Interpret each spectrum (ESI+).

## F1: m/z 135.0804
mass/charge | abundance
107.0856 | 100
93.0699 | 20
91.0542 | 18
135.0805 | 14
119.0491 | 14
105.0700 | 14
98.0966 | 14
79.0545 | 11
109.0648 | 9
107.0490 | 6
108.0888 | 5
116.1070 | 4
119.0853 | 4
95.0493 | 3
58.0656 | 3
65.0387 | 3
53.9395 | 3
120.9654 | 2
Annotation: Ion C9H11O+, likely [M+H]+ of C9H10O; structure open. (p = 0.85). RT 5.5 min.
Ranked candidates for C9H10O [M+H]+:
- 3,4-Dimethylbenzaldehyde, Cc1ccc(C=O)cc1C (0.15)
- 2,4-Dimethylbenzaldehyde, Cc1ccc(C=O)c(C)c1 (0.07)
- 3,5-Dimethylbenzaldehyde, Cc1cc(C)cc(C=O)c1 (0.04)
- other (0.74)
Peak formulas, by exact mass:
- 79.0545 C6H7+ loss of C3H4O
- 91.0542 C7H7+ loss of C2H4O
- 93.0699 C7H9+ loss of C2H2O
- 105.0700 C8H9+ loss of CH2O
- 107.0490 C7H7O+ loss of C2H4
- 107.0856 C8H11+ loss of CO
- 109.0648 C7H9O+ loss of C2H2
- 119.0491 C8H7O+ loss of CH4
- 135.0805 C9H11O+ (precursor)

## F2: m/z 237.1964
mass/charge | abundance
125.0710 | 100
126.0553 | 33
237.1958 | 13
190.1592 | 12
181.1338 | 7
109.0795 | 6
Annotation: Ion C14H25N2O+, likely [M+H]+ of C14H24N2O; structure open. (p = 0.81). RT 5.6 min.
Peak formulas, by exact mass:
- 125.0710 C6H9N2O+
- 181.1338 C10H17N2O+ loss of C4H8
- 190.1592 C13H20N+ loss of CH5NO
- 237.1958 C14H25N2O+ (precursor)

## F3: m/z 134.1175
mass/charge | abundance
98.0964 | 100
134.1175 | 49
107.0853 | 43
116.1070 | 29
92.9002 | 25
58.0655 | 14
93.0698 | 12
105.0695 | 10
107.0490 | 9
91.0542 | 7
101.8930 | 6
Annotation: [M+H]+ of C6H15NO2, probably Diisopropanolamine, CC(O)CNCC(C)O. Likely class: Organooxygen compounds. (p = 0.80). RT 5.6 min.
Ranked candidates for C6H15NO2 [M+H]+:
- Diisopropanolamine, CC(O)CNCC(C)O (0.80)
- 2-(propylamino)propane-1,1-diol, CCCNC(C)C(O)O (0.04)
- other (0.16)
Peak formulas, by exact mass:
- 58.0655 C3H8N+ loss of C3H8O2
- 98.0964 C6H12N+ loss of 2 H2O
- 116.1070 C6H14NO+ loss of H2O
- 134.1175 C6H16NO2+ (precursor)

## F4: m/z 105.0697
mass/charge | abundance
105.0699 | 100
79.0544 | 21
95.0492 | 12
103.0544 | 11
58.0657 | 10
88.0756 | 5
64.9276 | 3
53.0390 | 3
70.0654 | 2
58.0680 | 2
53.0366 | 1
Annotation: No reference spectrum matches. Formula: undetermined. Fragments with one fitting formula: 103.0544 C8H7+, 79.0544 C6H7+, 53.0390 C4H5+. RT 5.6 min.

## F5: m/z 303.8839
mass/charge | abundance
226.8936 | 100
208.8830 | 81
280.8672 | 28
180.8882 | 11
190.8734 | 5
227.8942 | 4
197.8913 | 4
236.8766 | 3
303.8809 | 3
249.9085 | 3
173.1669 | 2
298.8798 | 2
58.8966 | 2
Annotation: Likely inorganic or metal-containing ion. (p = 0.80). RT 5.7 min.

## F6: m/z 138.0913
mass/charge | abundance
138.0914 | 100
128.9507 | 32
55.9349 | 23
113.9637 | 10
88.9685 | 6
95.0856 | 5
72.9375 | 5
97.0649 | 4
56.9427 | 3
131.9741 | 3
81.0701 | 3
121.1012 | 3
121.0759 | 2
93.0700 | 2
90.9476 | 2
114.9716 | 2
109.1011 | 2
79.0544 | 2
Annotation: Likely inorganic or metal-containing ion. A better scan would help confirm this. (p = 0.78). RT 5.7 min.

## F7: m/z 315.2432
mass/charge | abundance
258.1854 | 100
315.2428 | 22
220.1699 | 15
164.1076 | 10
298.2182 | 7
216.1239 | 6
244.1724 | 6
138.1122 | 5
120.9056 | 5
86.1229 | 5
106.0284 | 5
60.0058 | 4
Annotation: Tentative composition C20H31N2O+. (p = 0.88). RT 5.7 min.
Peak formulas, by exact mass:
- 106.0284 C6H4NO+
- 164.1076 C10H14NO+
- 220.1699 C14H22NO+ loss of C6H9N
- 258.1854 C17H24NO+ loss of C3H7N
- 315.2428 C20H31N2O+ (precursor)

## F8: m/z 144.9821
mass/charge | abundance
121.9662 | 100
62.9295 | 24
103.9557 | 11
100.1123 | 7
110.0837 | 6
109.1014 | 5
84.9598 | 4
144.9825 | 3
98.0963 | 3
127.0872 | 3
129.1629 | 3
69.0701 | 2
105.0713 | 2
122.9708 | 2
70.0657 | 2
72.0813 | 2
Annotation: Likely inorganic or metal-containing ion. (p = 0.80). RT 5.9 min.

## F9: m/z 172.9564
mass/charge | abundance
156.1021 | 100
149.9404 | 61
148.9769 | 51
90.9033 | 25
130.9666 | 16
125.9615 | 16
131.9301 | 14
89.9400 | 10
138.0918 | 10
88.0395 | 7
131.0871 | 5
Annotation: Likely inorganic or metal-containing ion. (p = 0.65). RT 5.9 min.

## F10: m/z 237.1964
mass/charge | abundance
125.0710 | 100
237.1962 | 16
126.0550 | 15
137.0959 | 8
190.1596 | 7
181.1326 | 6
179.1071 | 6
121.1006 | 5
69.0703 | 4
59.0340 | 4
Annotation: Ion C14H25N2O+, likely [M+H]+ of C14H24N2O; structure open. (p = 0.81). RT 6.1 min.
Peak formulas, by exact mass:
- 69.0703 C5H9+
- 121.1006 C9H13+
- 125.0710 C6H9N2O+
- 137.0959 C9H13O+
- 181.1326 C10H17N2O+ loss of C4H8
- 190.1596 C13H20N+ loss of CH5NO
- 237.1962 C14H25N2O+ (precursor)

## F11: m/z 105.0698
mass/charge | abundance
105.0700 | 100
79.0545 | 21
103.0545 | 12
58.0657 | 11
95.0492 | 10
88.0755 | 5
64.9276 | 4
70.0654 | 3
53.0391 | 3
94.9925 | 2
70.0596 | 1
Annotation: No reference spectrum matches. Formula: undetermined. Fragments with one fitting formula: 103.0545 C8H7+, 79.0545 C6H7+, 53.0391 C4H5+. RT 6.1 min.

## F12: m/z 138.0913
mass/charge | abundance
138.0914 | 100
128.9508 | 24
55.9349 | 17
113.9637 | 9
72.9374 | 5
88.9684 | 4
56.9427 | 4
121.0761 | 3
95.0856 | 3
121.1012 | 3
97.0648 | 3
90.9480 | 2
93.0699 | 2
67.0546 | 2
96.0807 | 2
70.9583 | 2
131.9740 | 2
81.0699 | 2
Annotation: Tentative composition C8H12NO+. This spectrum alone may not be enough to confirm it. RT 6.2 min.

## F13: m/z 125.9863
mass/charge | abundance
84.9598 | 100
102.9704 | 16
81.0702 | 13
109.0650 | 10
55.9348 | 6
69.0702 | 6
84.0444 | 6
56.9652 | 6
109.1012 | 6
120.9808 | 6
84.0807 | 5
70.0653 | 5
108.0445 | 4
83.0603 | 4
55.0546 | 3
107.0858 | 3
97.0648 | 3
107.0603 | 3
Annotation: Probably not a sample metabolite as such: calcium adduct ion, CaC3H4NO2+. (p = 0.65). RT 6.3 min.

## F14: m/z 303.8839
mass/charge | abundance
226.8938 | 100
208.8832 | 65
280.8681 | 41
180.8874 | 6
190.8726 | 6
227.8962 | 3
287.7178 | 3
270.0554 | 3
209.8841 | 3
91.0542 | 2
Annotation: Likely inorganic or metal-containing ion. (p = 0.80). RT 6.3 min.

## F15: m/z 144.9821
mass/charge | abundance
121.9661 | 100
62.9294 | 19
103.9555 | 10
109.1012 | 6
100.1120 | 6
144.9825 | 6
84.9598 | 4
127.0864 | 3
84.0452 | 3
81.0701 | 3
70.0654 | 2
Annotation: Likely inorganic or metal-containing ion. (p = 0.80). RT 6.4 min.

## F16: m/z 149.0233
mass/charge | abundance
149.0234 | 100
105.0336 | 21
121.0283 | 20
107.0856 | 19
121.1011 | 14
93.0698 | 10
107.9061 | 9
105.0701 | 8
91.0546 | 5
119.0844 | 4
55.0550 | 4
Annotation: Composition C8H5O3+; not identified further. RT 6.4 min.

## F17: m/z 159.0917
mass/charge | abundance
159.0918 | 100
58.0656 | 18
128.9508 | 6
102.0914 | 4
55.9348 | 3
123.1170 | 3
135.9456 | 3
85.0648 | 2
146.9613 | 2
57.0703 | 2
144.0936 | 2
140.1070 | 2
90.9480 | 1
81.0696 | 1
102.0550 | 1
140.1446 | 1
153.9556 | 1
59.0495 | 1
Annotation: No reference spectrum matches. Formula: undetermined. Fragments with one fitting formula: 123.1170 C9H15+, 81.0696 C6H9+, 58.0656 C3H8N+. RT 6.5 min.

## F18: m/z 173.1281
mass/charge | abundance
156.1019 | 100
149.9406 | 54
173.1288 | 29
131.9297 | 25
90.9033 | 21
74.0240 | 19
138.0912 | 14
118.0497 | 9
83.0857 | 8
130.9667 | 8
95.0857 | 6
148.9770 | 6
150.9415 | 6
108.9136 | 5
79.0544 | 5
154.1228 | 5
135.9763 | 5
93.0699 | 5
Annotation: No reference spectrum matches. Formula: undetermined. Precursor loses NH3 to 156.1019, H2O + NH3 to 138.0912. Fragments with one fitting formula: 156.1019 C8H14NO2+, 95.0857 C7H11+, 83.0857 C6H11+, 74.0240 C2H4NO2+. RT 6.5 min.

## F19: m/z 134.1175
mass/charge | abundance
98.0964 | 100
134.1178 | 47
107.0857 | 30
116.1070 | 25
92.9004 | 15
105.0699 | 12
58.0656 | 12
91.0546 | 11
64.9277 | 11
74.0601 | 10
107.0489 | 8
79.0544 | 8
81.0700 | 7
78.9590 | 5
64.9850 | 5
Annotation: [M+H]+ of C6H15NO2, probably Diisopropanolamine, CC(O)CNCC(C)O. Likely class: Organooxygen compounds. (p = 0.80). RT 6.6 min.
Ranked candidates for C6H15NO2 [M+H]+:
- Diisopropanolamine, CC(O)CNCC(C)O (0.80)
- 2-(propylamino)propane-1,1-diol, CCCNC(C)C(O)O (0.04)
- other (0.16)
Peak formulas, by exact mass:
- 58.0656 C3H8N+ loss of C3H8O2
- 74.0601 C3H8NO+ loss of C3H8O
- 81.0700 C6H9+ loss of 2 H2O + NH3
- 98.0964 C6H12N+ loss of 2 H2O
- 116.1070 C6H14NO+ loss of H2O
- 134.1178 C6H16NO2+ (precursor)

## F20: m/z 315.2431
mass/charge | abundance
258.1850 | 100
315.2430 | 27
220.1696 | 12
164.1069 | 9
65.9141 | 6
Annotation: Tentative composition C20H31N2O+. (p = 0.88). RT 6.7 min.
Peak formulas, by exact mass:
- 164.1069 C10H14NO+
- 220.1696 C14H22NO+ loss of C6H9N
- 258.1850 C17H24NO+ loss of C3H7N
- 315.2430 C20H31N2O+ (precursor)

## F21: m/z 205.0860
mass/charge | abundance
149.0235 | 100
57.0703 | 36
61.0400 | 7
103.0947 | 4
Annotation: Composition C12H13O3+; not identified further. (p = 0.93). RT 6.7 min.
Ranked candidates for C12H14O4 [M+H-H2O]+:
- Diethyl phthalate, CCOC(=O)c1ccccc1C(=O)OCC (0.30)
- Monobutyl phthalate, CCCCOC(=O)c1ccccc1C(=O)O (0.10)
- other (0.60)
Peak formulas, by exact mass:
- 57.0703 C4H9+
- 149.0235 C8H5O3+ loss of C4H8

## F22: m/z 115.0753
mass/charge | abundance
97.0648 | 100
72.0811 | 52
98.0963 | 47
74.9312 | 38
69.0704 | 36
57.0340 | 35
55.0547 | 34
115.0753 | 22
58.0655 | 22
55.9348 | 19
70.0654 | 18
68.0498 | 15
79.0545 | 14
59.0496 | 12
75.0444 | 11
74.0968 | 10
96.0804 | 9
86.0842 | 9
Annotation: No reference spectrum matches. Formula: undetermined. Precursor loses H2O to 97.0648, 2 H2O to 79.0545, CH2O2 to 69.0704, C2H4O2 to 55.0547. Fragments with one fitting formula: 97.0648 C6H9O+, 75.0444 C3H7O2+, 70.0654 C4H8N+, 69.0704 C5H9+, 68.0498 C4H6N+, 59.0496 C3H7O+, 58.0655 C3H8N+, 57.0340 C3H5O+, 55.0547 C4H7+. RT 6.7 min.

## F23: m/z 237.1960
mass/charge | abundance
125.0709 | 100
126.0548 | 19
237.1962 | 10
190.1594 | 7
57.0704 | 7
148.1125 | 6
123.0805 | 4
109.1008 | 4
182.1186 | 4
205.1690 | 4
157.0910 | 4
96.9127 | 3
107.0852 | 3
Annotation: Ion C14H25N2O+, likely [M+H]+ of C14H24N2O; structure open. (p = 0.79). RT 6.8 min.
Peak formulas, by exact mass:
- 57.0704 C4H9+
- 109.1008 C8H13+
- 123.0805 C8H11O+
- 125.0709 C6H9N2O+
- 148.1125 C10H14N+ loss of C4H11NO
- 190.1594 C13H20N+ loss of CH5NO
- 237.1962 C14H25N2O+ (precursor)

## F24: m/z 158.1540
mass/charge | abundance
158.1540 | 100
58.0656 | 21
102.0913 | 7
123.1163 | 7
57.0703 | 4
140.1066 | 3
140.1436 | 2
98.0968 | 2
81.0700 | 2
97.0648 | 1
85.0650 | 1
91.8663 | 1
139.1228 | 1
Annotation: [M+H]+ of C9H19NO, probably 2,2,6,6-Tetramethyl-4-piperidinol, CC1(C)CC(O)CC(C)(C)N1. (p = 0.76). RT 6.9 min.
Ranked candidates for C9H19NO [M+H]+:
- 2,2,6,6-Tetramethyl-4-piperidinol, CC1(C)CC(O)CC(C)(C)N1 (0.76)
- other (0.24)
Peak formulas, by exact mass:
- 57.0703 C4H9+
- 58.0656 C3H8N+
- 81.0700 C6H9+ loss of C3H11NO
- 85.0650 C5H9O+ loss of C4H11N
- 98.0968 C6H12N+ loss of C3H8O
- 102.0913 C5H12NO+ loss of C4H8
- 123.1163 C9H15+ loss of H2O + NH3
- 140.1436 C9H18N+ loss of H2O
- 158.1540 C9H20NO+ (precursor)

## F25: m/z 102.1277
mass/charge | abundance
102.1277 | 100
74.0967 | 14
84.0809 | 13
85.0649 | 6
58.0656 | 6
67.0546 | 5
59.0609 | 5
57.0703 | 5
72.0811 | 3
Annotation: Composition C6H16N+; not identified further. A better scan would help confirm this. RT 6.9 min.

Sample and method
Organism or sample type: Pseudomonas psychrophila
Instrument: Q Exactive
Preparation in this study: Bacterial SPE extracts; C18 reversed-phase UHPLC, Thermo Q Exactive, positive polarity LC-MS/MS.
Run details: treatment: 3 mM iron added; method: C18 RP, positive, Q Exactive; dose: 3 mM
Project: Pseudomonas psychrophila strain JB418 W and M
